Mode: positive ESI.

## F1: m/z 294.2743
{"peaks": [[95.0840, 0.909, "C7H11+ loss of C12H25NO"], [97.0995, 0.104, "C7H13+ loss of C12H23NO"], [107.0852, 0.106, "C8H11+ loss of C11H25NO"], [109.0996, 0.315, "C8H13+ loss of C11H23NO"], [115.0533, 0.097], [119.0020, 0.097], [123.1154, 0.100, "C9H15+ loss of C10H21NO"], [202.0791, 0.099], [252.2678, 1.000, "C17H34N+ loss of C2H2O"], [253.2718, 0.167]]}
Call: Best ion formula, uncertain: C19H36NO+. Another ion of the same compound would help confirm this. Elutes at 11.5 min.

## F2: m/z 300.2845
{"peaks": [[95.0839, 0.028], [97.1005, 0.100, "C7H13+"], [111.1147, 0.040, "C8H15+ loss of C10H23NO2"], [226.2517, 0.113, "C15H32N+ loss of C3H6O2"], [227.2549, 0.034], [240.2689, 1.000, "C16H34N+ loss of C2H4O2"], [241.2725, 0.167], [282.2788, 0.147, "C18H36NO+ loss of H2O"], [283.2815, 0.025], [298.3446, 0.047]]}
Call: Best ion formula, uncertain: C18H38NO2+. A better scan would help confirm this. Elutes at 11.6 min.

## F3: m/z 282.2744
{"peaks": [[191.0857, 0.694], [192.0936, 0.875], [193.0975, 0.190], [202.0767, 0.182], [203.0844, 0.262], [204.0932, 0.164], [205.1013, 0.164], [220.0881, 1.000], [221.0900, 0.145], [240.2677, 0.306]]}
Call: Best ion formula, uncertain: C18H36NO+. A better scan would help confirm this. Much of the strong signal is not assigned to this ion. Elutes at 11.7 min.

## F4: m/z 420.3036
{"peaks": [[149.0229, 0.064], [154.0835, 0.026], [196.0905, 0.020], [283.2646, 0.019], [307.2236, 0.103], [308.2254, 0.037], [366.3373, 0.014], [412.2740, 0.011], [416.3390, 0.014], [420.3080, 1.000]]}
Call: Best ion formula, uncertain: C23H43NNaO4+. Another ion of the same compound would help confirm this. Elutes at 11.7 min.

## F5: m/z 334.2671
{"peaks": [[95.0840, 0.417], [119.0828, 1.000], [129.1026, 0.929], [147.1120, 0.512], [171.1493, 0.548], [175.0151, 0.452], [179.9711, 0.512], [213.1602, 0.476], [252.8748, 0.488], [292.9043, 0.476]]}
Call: Best ion formula, uncertain: C19H37NNaO2+. Another ion of the same compound would help confirm this. Much of the strong signal is not assigned to this ion. Elutes at 11.7 min.

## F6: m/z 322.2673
{"peaks": [[95.0845, 0.239], [97.0999, 0.108, "C7H13+"], [109.1001, 0.062, "C8H13+"], [123.1150, 0.095], [156.1723, 0.043, "C10H22N+ loss of C8H15NaO2"], [175.0355, 0.078], [266.2844, 1.000], [267.2853, 0.047], [308.2937, 0.270], [322.2693, 0.129, "precursor"]]}
Call: Best ion formula, uncertain: C18H37NNaO2+. Another ion of the same compound would help confirm this. Elutes at 12.0 min.

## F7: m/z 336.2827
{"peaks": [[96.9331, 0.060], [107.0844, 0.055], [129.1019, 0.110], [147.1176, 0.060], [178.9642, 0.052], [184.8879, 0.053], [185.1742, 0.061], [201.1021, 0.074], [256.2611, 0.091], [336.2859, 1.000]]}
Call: Composition C19H39NNaO2+; not identified further. Another ion of the same compound would help confirm this. Elutes at 12.4 min.

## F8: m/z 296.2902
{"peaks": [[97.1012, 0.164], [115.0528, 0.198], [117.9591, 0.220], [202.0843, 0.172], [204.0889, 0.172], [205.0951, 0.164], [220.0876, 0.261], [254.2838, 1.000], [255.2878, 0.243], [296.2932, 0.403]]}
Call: Best ion formula, uncertain: C19H38NO+. Another ion of the same compound would help confirm this. Much of the strong signal is not assigned to this ion. Elutes at 12.5 min.

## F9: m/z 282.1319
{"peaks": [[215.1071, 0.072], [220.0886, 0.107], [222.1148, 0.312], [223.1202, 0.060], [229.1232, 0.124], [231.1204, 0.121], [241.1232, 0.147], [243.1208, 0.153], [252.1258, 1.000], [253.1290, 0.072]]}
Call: No confident match or formula. Elutes at 12.5 min.

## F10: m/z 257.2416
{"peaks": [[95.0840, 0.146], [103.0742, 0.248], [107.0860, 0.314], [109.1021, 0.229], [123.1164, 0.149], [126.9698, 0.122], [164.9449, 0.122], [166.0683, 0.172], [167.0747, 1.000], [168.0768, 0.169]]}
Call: No annotation. Elutes at 13.4 min.

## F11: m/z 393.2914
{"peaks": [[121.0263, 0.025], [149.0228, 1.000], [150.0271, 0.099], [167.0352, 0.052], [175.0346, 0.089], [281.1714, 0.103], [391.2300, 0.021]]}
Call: C22H42NaO4+; most likely C22H42O4 as [M+Na]+. No structure assigned. Elutes at 14.5 min.

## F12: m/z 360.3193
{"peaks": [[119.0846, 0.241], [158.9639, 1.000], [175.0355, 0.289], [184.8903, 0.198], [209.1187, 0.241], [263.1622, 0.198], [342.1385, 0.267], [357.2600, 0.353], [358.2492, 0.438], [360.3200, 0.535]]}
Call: Composition C22H43NNaO+; not identified further. Another ion of the same compound would help confirm this. Much of the strong signal is not assigned to this ion. Elutes at 14.5 min.

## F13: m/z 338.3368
{"peaks": [[95.0845, 0.732, "C7H11+"], [97.0634, 0.439, "C6H9O+"], [97.0999, 1.000, "C7H13+"], [100.0743, 0.468, "C5H10NO+"], [107.0840, 0.379, "C8H11+"], [109.1001, 0.354, "C8H13+"], [111.1163, 0.390, "C8H15+"], [114.0906, 0.591, "C6H12NO+"], [135.1169, 0.488, "C10H15+"], [338.3398, 0.420, "precursor"]]}
Call: Tentatively the lipid FA 22:1 amide (C22H43NO, [M+H]+). Elutes at 14.5 min.

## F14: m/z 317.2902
{"peaks": [[95.0588, 0.721, "C5H7N2+"], [107.0594, 0.322, "C6H7N2+"], [108.0636, 0.058], [121.0755, 0.154, "C7H9N2+ loss of C14H28"], [135.0904, 0.234, "C8H11N2+ loss of C13H26"], [149.1068, 0.103, "C9H13N2+ loss of C12H24"], [184.8872, 0.098], [191.1553, 0.067, "C12H19N2+ loss of C9H18"], [219.1833, 0.059, "C14H23N2+ loss of C7H14"], [317.2943, 1.000, "precursor"]]}
Call: Best ion formula, uncertain: C21H37N2+. Elutes at 14.7 min.

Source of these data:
Organism: Photorhabdus or Xenorhabdus
Acquired on: impact
Preparation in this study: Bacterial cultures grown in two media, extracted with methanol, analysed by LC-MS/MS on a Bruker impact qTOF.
Sample metadata: method: Bruker impact qTOF LC-MS/MS; extract: methanol; material: bacterial culture extract
Project: PhotoXeno Thai screen
Tags: Thailand, Bacteria, Xenorhabdus, Photorhabdus
